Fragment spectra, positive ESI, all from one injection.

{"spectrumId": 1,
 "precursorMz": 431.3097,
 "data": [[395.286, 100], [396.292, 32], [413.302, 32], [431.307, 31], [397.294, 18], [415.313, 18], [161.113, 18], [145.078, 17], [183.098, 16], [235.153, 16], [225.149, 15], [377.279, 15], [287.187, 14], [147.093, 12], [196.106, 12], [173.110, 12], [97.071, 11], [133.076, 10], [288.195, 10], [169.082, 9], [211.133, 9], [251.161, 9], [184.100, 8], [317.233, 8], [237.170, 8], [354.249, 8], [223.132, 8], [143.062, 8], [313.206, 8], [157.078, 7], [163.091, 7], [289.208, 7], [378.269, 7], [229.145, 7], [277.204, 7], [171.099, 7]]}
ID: Neutral losses: 2 H2O to 395.286. Fragments with one fitting formula: 133.076 C8H9N2+. tR 5.0 min.

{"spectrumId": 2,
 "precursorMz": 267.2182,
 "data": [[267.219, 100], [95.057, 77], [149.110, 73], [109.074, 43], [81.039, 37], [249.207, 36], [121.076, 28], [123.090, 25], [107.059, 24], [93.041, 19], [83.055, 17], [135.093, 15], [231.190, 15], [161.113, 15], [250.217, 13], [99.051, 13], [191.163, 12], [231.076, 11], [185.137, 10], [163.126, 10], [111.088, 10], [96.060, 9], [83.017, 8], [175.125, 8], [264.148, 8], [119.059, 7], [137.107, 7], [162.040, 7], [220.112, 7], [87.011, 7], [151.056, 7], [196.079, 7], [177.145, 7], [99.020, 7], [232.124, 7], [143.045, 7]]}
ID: Neutral losses: H2O to 249.207. Fragments with one fitting formula: 137.107 C8H13N2+, 121.076 C7H9N2+. tR 5.1 min.

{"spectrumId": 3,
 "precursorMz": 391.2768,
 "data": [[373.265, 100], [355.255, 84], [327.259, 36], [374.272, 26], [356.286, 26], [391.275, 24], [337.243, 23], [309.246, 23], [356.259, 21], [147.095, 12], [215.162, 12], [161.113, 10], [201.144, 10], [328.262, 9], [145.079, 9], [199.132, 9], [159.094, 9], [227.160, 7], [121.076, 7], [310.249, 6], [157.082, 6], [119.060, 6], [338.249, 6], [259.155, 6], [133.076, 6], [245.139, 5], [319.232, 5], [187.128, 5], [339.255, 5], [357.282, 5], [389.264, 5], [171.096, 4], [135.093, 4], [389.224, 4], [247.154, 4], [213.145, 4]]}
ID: Neutral losses: H2O to 373.265, 2 H2O to 355.255, 3 H2O to 337.243, CH2O2 + H2O to 327.259. Fragments with one fitting formula: 133.076 C8H9N2+, 121.076 C7H9N2+, 119.060 C7H7N2+. tR 4.8 min.

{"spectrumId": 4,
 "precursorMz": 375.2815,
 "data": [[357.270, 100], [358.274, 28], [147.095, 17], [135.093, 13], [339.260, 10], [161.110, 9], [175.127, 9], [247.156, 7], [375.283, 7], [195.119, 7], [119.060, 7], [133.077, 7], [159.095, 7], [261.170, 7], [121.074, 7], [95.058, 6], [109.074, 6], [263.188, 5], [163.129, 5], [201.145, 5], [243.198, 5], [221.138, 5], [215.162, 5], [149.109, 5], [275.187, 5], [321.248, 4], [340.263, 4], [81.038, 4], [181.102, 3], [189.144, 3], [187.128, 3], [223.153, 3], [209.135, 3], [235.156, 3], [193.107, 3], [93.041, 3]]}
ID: Neutral losses: H2O to 357.270. Fragments with one fitting formula: 119.060 C7H7N2+. tR 4.8 min.

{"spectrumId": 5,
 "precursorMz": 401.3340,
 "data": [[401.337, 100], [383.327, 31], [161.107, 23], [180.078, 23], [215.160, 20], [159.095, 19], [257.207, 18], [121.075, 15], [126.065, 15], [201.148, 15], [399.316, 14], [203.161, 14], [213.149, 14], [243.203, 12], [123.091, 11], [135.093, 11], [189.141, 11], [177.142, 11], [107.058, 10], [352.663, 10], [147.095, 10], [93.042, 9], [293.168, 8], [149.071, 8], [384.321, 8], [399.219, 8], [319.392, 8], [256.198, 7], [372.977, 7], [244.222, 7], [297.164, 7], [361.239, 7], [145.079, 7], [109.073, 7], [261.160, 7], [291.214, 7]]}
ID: Fragments with one fitting formula: 161.107 C10H13N2+, 123.091 C7H11N2+, 121.075 C7H9N2+. tR 4.8 min.

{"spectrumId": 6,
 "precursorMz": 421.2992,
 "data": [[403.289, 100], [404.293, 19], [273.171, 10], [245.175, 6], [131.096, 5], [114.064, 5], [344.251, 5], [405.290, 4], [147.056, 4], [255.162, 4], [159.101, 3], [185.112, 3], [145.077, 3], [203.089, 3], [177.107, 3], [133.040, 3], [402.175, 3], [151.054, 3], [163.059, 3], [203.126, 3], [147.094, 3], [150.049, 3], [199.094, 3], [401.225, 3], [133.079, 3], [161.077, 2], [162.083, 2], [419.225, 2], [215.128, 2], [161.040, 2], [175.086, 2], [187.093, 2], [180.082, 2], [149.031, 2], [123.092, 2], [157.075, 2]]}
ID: Candidate ion formulas, none certain: C22H45O5S+ 0.13. tR 4.8 min.

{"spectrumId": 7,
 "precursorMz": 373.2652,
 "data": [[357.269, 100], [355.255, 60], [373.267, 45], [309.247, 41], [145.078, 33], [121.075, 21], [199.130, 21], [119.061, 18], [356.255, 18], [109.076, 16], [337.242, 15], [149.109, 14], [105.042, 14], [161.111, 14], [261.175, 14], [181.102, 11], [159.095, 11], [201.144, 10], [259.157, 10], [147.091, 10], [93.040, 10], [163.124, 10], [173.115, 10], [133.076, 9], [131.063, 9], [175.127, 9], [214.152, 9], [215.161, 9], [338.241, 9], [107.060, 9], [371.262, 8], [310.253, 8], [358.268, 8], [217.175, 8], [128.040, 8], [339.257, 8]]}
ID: Neutral losses: 2 H2O to 337.242, CH2O2 + H2O to 309.247. Fragments with one fitting formula: 147.091 C9H11N2+, 133.076 C8H9N2+, 119.061 C7H7N2+, 109.076 C6H9N2+, 107.060 C6H7N2+. tR 5.0 min.

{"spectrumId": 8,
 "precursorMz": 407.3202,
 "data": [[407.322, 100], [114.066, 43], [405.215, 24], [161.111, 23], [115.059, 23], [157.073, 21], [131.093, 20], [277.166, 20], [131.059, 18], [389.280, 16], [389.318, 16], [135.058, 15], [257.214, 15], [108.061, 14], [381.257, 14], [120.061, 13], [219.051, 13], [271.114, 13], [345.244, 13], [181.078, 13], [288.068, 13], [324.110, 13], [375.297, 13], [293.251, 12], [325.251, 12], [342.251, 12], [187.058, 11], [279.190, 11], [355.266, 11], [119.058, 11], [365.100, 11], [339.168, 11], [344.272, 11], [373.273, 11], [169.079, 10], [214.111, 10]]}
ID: Fragments with one fitting formula: 114.066 C4H8N3O+. tR 4.8 min.

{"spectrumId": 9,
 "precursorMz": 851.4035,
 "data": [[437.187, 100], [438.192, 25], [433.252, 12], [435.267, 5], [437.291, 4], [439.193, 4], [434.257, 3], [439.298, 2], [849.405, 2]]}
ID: Peaks explained: 437.291 C25H41O6+, 437.187 C31H26NaO+. Best ion formula, uncertain: C48H60NaO12+. Estimated probability 0.79. tR 5.0 min.
Ranked candidates for C24H30O6 [2M+Na]+: Eplerenone, COC(=O)C1CC2=CC(=O)CCC2(C)C23OC2CC2(C)C(CCC24CCC(=O)O4)C13 (0.30); none of these (0.70)

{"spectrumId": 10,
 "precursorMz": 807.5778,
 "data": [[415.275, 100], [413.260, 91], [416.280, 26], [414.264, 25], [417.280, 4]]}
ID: Composition C48H80NaO8+; not identified further. This scan alone may not settle the call. Much of the strong signal is not assigned to this ion. tR 4.9 min.

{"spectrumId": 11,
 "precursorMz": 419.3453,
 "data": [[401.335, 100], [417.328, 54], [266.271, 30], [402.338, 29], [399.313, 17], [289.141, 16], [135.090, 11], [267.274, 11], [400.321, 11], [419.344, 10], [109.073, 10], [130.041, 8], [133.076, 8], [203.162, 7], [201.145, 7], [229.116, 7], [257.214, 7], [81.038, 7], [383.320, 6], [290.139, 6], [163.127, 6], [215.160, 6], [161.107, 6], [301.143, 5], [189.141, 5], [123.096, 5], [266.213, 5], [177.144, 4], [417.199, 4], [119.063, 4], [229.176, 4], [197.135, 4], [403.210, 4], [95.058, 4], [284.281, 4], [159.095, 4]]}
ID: Fragments with one fitting formula: 161.107 C10H13N2+, 133.076 C8H9N2+. tR 4.8 min.

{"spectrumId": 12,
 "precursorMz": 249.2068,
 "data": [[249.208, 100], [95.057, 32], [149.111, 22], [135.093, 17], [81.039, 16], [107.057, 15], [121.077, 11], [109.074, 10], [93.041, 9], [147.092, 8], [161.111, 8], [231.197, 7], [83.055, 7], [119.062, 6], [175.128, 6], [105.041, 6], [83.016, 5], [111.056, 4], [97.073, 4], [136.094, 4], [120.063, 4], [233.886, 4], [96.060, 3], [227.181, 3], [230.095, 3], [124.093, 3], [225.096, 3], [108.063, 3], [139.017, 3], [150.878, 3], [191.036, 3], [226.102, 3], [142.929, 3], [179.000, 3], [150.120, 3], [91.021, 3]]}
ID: Fragments with one fitting formula: 147.092 C9H11N2+. tR 5.1 min.

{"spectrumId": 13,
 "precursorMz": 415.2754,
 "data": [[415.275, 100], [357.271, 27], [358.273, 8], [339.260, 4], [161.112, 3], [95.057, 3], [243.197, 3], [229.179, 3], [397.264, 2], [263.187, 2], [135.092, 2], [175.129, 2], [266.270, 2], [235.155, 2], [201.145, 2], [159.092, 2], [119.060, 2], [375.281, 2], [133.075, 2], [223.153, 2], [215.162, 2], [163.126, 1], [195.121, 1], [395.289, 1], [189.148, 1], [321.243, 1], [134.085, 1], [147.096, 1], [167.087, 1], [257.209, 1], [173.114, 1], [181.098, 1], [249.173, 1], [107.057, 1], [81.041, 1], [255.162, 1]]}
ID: Fragments with one fitting formula: 135.092 C8H11N2+, 119.060 C7H7N2+. tR 4.9 min.

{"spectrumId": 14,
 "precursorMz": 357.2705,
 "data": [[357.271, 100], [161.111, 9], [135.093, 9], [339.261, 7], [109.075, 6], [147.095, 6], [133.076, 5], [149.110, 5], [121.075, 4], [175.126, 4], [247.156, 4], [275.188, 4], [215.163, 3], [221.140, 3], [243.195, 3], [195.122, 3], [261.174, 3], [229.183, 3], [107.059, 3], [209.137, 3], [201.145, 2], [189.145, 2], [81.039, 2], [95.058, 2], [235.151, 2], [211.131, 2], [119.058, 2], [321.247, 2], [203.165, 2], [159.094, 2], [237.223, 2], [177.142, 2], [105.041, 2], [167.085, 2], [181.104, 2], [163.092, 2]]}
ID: Neutral losses: 2 H2O to 321.247. Fragments with one fitting formula: 133.076 C8H9N2+, 121.075 C7H9N2+. tR 4.8 min.

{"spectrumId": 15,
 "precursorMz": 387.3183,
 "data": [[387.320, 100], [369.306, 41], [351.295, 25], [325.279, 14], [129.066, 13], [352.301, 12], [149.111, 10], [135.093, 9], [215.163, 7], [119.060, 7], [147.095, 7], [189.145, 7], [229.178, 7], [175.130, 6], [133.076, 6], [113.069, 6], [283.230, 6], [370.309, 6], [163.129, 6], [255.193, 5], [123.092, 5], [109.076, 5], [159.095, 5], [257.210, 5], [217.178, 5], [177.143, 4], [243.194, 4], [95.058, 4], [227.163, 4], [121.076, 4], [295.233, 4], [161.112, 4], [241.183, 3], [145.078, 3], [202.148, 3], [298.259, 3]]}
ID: Neutral losses: H2O to 369.306, 2 H2O to 351.295. Fragments with one fitting formula: 133.076 C8H9N2+, 123.092 C7H11N2+, 121.076 C7H9N2+, 119.060 C7H7N2+, 109.076 C6H9N2+. tR 5.1 min.

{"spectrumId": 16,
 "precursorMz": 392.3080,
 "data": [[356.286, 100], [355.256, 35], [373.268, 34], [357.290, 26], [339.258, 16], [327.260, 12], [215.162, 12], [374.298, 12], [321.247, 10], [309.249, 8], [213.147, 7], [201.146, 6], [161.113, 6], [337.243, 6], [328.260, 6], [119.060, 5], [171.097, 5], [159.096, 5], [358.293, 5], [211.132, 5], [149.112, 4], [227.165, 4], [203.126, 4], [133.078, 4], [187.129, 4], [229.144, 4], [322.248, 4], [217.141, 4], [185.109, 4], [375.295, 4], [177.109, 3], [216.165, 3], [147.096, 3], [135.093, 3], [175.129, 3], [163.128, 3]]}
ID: Neutral losses: 2 H2O to 356.286. Fragments with one fitting formula: 119.060 C7H7N2+. tR 4.8 min.

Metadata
Sample origin: Homo sapiens
Instrument: maXis
Treatment: storage in 95% ethanol
Material: feces on swab
Project: 20200205 FecalKit LCMS Evaluation
Keywords: fecal, swabs
Repository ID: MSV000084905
